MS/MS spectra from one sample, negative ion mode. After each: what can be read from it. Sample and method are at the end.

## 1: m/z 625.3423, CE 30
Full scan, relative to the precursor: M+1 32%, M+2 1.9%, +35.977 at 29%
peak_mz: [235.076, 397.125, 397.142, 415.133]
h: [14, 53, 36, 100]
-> Ion formula probably C29H53O14-. A better scan would help confirm this. Much of the strong signal is not assigned to this ion. It comes off at 3.5 min.

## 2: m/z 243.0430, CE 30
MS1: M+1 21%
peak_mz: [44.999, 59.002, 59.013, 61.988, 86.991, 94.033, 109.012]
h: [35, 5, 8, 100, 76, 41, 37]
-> Ion formula C9H11N2O4S-; adduct and structure open. A better scan would help confirm this. Confidence 0.93. It comes off at 3.4 min.
Annotated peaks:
  m/z 44.999 CHO2-
  m/z 59.013 C2H3O2-
  m/z 86.991 C3H3OS-
  m/z 109.012 C6H5S-

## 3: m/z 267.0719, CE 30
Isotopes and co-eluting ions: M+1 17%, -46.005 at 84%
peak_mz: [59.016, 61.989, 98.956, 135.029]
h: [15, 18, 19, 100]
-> Ion formula probably C9H15O9-. Confidence 0.60. It comes off at 3.5 min.
Annotated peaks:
  m/z 135.029 C4H7O5-

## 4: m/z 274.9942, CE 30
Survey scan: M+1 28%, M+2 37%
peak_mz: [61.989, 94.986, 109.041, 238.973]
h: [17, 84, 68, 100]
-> Likely inorganic or metal-containing ion. A better scan would help confirm this. Confidence 0.78. It comes off at 3.3 min.

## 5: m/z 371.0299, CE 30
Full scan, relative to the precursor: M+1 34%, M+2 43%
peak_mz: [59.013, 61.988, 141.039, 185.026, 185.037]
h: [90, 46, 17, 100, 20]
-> Small ions: 59.013 C2H3O2-. It comes off at 3.3 min.

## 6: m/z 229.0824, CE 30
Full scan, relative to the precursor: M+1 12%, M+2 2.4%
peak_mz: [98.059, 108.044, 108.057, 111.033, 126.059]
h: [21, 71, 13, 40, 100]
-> Ion formula probably C9H13N2O5-. Confidence 0.51. It comes off at 3.4 min.
Annotated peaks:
  m/z 108.044 C6H6NO-

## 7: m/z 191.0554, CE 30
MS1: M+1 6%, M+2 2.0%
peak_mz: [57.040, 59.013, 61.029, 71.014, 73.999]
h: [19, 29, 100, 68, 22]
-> C7H11O6-; most likely C7H12O6 as [M-H]-. No structure assigned. Confidence 0.78. It comes off at 3.5 min.
Annotated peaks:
  m/z 59.013 C2H3O2-
  m/z 61.029 C2H5O2-
  m/z 71.014 C3H3O2-

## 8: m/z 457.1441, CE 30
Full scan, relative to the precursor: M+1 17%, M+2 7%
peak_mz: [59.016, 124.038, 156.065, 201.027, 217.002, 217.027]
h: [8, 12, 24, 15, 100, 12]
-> Formula candidates: C19H25N2O11- (90% of fragment height). It comes off at 3.4 min.

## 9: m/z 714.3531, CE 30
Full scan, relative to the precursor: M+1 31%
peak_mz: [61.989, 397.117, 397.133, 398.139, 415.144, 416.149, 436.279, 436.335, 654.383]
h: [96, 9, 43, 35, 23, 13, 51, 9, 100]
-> Formula candidates: C39H51F3N3O4S- (100% of fragment height). It comes off at 3.5 min.

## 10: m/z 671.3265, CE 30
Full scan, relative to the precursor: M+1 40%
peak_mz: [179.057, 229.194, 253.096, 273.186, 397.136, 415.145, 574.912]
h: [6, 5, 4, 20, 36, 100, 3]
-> Ion formula probably C27H46F3N6O10-. Another ion of the same compound would help confirm this. Confidence 0.69. It comes off at 3.5 min.

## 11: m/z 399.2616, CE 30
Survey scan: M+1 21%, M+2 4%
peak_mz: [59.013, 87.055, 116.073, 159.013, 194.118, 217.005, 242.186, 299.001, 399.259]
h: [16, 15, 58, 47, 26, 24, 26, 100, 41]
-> Small ions: 116.073 C5H10NO2-, 87.055 C3H7N2O-, 59.013 C2H3O2-. It comes off at 3.4 min.

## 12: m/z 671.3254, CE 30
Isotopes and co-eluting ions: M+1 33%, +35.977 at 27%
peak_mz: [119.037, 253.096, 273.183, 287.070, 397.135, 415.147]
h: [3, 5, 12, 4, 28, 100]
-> Ion formula probably C33H51O14-. It comes off at 3.4 min.
Annotated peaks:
  m/z 273.183 C18H25O2-
  m/z 397.135 C15H25O12-
  m/z 415.147 C15H27O13-

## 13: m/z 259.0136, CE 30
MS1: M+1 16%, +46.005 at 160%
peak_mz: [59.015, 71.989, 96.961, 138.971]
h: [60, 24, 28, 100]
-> Ion formula probably C6H11O9S-. Confidence 0.69. It comes off at 3.3 min.
Ranked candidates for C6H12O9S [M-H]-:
  galactose 6-sulfate, O=S(=O)(O)OCC1OC(O)C(O)C(O)C1O: 0.08
  3-O-sulfo-galactopyranose, O=S(=O)(O)OC1C(O)C(O)OC(CO)C1O: 0.03
  none of these: 0.89
Annotated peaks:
  m/z 59.015 C2H3O2-
  m/z 138.971 C2H3O5S-

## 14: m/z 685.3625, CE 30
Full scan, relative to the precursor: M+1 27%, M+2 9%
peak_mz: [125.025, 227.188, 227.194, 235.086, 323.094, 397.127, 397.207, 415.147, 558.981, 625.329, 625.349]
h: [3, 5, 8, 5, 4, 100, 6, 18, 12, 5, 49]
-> Ion formula probably C31H57O16-. Another ion of the same compound would help confirm this. Much of the strong signal is not assigned to this ion. It comes off at 3.5 min.

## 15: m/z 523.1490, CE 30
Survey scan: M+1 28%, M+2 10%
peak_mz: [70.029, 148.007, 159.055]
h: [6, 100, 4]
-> Formula candidates: C23H28N2O10P- (100% of fragment height). Small ions: 70.029 C3H4NO-. It comes off at 3.3 min.

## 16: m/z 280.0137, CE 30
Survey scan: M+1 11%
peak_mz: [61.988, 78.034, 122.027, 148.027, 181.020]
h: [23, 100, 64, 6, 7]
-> Unknown. It comes off at 3.4 min.

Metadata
Acquired on: ABI Sciex 6600 TripleTOF
Preparation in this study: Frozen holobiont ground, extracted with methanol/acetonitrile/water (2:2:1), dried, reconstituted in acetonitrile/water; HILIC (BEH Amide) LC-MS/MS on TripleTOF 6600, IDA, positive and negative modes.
Sample: run type: pooled QC; method: HILIC, negative mode; chromatography: HILIC; ACQUITY UPLC BEH Amide (100 x 2.1mm,1.7um); material: Holobiont; sample source: holobiont
Dataset: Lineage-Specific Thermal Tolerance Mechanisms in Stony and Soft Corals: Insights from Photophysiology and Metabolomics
